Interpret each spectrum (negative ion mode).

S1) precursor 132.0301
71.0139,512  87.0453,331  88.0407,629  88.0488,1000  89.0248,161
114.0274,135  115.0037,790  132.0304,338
Composition C4H6NO4-; not identified further. The spectrum may be mixed. It comes off at 7.7 min. Collision energy 40.
Peak assignments: m/z 132.0304 C4H6NO4- precursor; m/z 115.0037 C4H3O4- (NH3 lost); m/z 89.0248 C3H5O3- (HNCO lost); m/z 88.0407 C3H6NO2- (CO2 lost); m/z 71.0139 C3H3O2- (CH3NO2 lost)

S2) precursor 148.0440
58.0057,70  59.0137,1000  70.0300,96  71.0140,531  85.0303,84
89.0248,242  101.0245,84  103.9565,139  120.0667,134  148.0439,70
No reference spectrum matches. No confident formula. Fragments with one fitting formula: 71.0140 C3H3O2-, 70.0300 C3H4NO-, 59.0137 C2H3O2-. It comes off at 9.0 min. Collision energy 40.

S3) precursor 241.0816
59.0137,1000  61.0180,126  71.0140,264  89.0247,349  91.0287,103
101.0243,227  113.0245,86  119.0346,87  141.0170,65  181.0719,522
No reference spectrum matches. No confident formula. Fragments with one fitting formula: 113.0245 C5H5O3-, 101.0243 C4H5O3-, 89.0247 C3H5O3-, 71.0140 C3H3O2-, 59.0137 C2H3O2-. Possible markers: 89.0247 (lactate). The spectrum may be mixed. It comes off at 9.1 min. Collision energy 40.

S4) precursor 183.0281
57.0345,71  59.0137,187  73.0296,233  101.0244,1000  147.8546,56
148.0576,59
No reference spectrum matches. No confident formula. Fragments with one fitting formula: 101.0244 C4H5O3-, 73.0296 C3H5O2-, 59.0137 C2H3O2-, 57.0345 C3H5O-. It comes off at 9.4 min. Collision energy 40.

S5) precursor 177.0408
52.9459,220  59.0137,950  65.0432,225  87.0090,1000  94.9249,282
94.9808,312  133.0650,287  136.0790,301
Likely formula C6H10O6 ([M-H]-, ion C6H9O6-). A better scan would help confirm this. It comes off at 9.9 min. Collision energy 40.
Peak assignments: m/z 87.0090 C3H3O3- (C3H6O3 lost); m/z 59.0137 C2H3O2-
Possible structures for C6H10O6 [M-H]- (probability): Glucosone, O=CC(=O)C(O)C(O)C(O)CO (0.29); 2-keto-3-deoxy-d-gluconic acid, O=C(O)C(=O)CC(O)C(O)CO (0.14); 6-dehydro-glucose, O=CC1OC(O)C(O)C(O)C1O (0.07); 3-keto-galactose, O=C1C(O)C(O)OC(CO)C1O (0.05); none of these (0.45)

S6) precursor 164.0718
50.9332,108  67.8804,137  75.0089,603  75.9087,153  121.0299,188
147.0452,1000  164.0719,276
[M-H]- of C9H11NO2; best candidate, uncertain: Phenylalanine, NC(Cc1ccccc1)C(=O)O. It comes off at 9.9 min. Collision energy 40.
Peak assignments: m/z 164.0719 C9H10NO2- precursor; m/z 147.0452 C9H7O2- (NH3 lost); m/z 121.0299 C7H5O2- (C2H5N lost)
Possible structures for C9H11NO2 [M-H]- (probability): Phenylalanine, NC(Cc1ccccc1)C(=O)O (0.62); 3-amino-3,4-dihydro-2H-chromen-7-ol, NC1COc2cc(O)ccc2C1 (0.08); none of these (0.30)

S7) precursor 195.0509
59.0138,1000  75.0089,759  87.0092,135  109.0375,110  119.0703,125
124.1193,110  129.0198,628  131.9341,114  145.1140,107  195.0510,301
[M-H]- of C6H12O7; probably Gluconic acid, O=C(O)C(O)C(O)C(O)C(O)CO or a near isomer. It comes off at 10.3 min. Collision energy 40.
Peak assignments: m/z 195.0510 C6H11O7- precursor; m/z 129.0198 C5H5O4- (CH6O3 lost); m/z 87.0092 C3H3O3-; m/z 75.0089 C2H3O3-; m/z 59.0138 C2H3O2-
Possible structures for C6H12O7 [M-H]- (probability): Gluconic acid, O=C(O)C(O)C(O)C(O)C(O)CO (0.73); 1-(dioxiran-3-yl)pentane-1,2,3,4,5-pentol, OCC(O)C(O)C(O)C(O)C1OO1 (0.04); 2,3,4,4,6-pentahydroxyhexanoic acid, O=C(O)C(O)C(O)C(O)(O)CCO (0.04); none of these (0.19)

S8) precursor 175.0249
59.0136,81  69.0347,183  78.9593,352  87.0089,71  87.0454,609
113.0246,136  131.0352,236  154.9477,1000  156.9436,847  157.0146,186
Composition C6H7O6-; not identified further. Much of the strong signal is not assigned to this ion. The spectrum may be mixed. It comes off at 13.1 min. Collision energy 40.

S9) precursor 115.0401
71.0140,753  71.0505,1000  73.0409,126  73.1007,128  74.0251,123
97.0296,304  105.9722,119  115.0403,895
Likely formula C5H8O3 ([M-H]-, ion C5H7O3-). The spectrum may be mixed. It comes off at 15.2 min. Collision energy 40.
Peak assignments: m/z 115.0403 C5H7O3- precursor; m/z 97.0296 C5H5O2- (H2O lost); m/z 71.0505 C4H7O- (CO2 lost); m/z 71.0140 C3H3O2- (C2H4O lost)
Possible structures for C5H8O3 [M-H]- (probability): 5-oxopentanoate, O=CCCCC(=O)O (0.26); none of these (0.74)

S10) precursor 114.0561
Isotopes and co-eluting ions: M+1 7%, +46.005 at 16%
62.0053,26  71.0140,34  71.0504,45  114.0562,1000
Likely formula C5H9NO2 ([M-H]-, ion C5H8NO2-). It comes off at 15.5 min. Collision energy 40.
Peak assignments: m/z 114.0562 C5H8NO2- precursor; m/z 71.0504 C4H7O- (HNCO lost); m/z 71.0140 C3H3O2- (C2H5N lost)

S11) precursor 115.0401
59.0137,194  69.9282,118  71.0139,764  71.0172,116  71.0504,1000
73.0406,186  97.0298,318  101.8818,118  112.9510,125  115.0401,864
Likely formula C5H8O3 ([M-H]-, ion C5H7O3-). The spectrum may be mixed. It comes off at 18.4 min. Collision energy 40.
Peak assignments: m/z 115.0401 C5H7O3- precursor; m/z 97.0298 C5H5O2- (H2O lost); m/z 71.0504 C4H7O- (CO2 lost); m/z 71.0139 C3H3O2- (C2H4O lost); m/z 59.0137 C2H3O2- (C3H4O lost)
Possible structures for C5H8O3 [M-H]- (probability): 5-oxopentanoate, O=CCCCC(=O)O (0.26); none of these (0.74)

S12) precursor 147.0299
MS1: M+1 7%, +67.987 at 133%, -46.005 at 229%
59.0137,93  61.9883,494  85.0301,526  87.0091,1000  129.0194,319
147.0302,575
Composition C5H7O5-; not identified further. Likely class: Fatty Acyls. A better scan would help confirm this. It comes off at 18.4 min. Collision energy 40.
Peak assignments: m/z 147.0302 C5H7O5- precursor; m/z 129.0194 C5H5O4- (H2O lost); m/z 87.0091 C3H3O3- (C2H4O2 lost); m/z 85.0301 C4H5O2- (CH2O3 lost); m/z 59.0137 C2H3O2- (C3H4O3 lost)

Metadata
Sample origin: Mus musculus
Mass spectrometer: Thermo Q Exactive Plus Orbitrap
Genotype: ApoE knockout
Treatment: untreated
Material: bone marrow-derived macrophages
This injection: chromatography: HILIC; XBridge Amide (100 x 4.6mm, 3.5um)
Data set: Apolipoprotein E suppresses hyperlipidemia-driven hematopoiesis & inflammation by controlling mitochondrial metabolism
